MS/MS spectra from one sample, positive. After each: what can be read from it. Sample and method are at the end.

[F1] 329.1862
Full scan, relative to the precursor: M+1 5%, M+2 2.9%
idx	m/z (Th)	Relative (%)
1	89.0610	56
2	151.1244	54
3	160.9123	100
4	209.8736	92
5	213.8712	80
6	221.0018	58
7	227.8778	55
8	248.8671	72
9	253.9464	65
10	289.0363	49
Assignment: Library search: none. No formula scored well. Observed at 3.5 min. Energy setting: 15.

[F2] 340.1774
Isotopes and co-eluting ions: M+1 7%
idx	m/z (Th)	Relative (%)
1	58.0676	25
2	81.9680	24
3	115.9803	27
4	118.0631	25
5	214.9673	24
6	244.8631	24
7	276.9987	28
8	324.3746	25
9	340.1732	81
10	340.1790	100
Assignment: Likely multiply charged ion. Another ion of the same compound would help confirm this. (p = 0.90). Observed at 3.5 min. Energy setting: 15.

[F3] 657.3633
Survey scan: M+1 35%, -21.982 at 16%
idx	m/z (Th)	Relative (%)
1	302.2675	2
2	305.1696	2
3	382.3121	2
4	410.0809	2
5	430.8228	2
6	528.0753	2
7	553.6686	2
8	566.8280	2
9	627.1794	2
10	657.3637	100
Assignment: Ion formula probably C28H58NaO15+. Another ion of the same compound would help confirm this. Observed at 3.6 min. Energy setting: 15.

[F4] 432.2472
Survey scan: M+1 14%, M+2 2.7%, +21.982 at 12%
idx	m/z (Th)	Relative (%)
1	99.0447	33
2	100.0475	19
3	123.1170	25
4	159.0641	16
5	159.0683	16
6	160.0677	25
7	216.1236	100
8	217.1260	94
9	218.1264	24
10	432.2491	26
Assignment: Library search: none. No formula scored well. Observed at 3.3 min. Energy setting: 15.

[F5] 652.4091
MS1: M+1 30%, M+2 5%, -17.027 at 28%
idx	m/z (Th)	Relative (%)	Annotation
1	87.0433	7	C4H7O2+
2	89.0602	53	C4H9O2+
3	133.0857	44	C6H13O3+
4	177.1145	13	C11H15NO+•
5	561.6209	12
6	592.3615	8
7	635.3821	100	C28H59O15+
8	636.3858	45
9	637.3770	11
10	652.4113	92	C28H62NO15+ precursor
Assignment: Ion formula probably C28H62NO15+. (p = 0.84). Observed at 3.5 min. Energy setting: 15.

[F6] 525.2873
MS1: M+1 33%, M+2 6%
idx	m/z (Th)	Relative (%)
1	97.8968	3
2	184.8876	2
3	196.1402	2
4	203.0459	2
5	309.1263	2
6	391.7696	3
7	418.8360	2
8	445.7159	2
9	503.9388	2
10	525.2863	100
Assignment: Composition C22H46NaO12+; not identified further. Another ion of the same compound would help confirm this. Observed at 3.6 min. Energy setting: 15.

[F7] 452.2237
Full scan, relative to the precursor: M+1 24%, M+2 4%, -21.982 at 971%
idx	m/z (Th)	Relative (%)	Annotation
1	84.0817	22	C5H10N+
2	110.0978	6	C7H12N+
3	123.1164	9	C9H15+
4	166.1591	33	C11H20N+
5	167.1634	6
6	255.1619	5
7	272.1920	4
8	298.2006	100
9	299.2023	21
10	452.2293	13	C21H35NNaO8+ precursor
Assignment: C21H35NNaO8+; most likely C21H35NO8 as [M+Na]+. No structure assigned. (p = 0.75). Observed at 3.3 min. Energy setting: 15.
Structure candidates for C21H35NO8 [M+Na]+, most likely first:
  COC(=O)CCC(=O)OCCN1C(C)(C)CC(OC(=O)CCC(=O)OC)CC1(C)C: 0.52
  other: 0.48

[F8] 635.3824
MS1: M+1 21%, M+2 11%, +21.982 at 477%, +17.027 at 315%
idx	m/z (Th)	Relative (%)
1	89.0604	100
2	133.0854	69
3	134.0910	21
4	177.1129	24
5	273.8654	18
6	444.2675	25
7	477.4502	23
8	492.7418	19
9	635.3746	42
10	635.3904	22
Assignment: Likely HO-PEG14-OH, OCCOCCOCCOCCOCCOCCOCCOCCOCCOCCOCCOCCOCCOCCO (C28H58O15, [M+H]+). Observed at 3.5 min. Energy setting: 15.

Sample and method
Acquired on: Waters SYNAPT G2-S
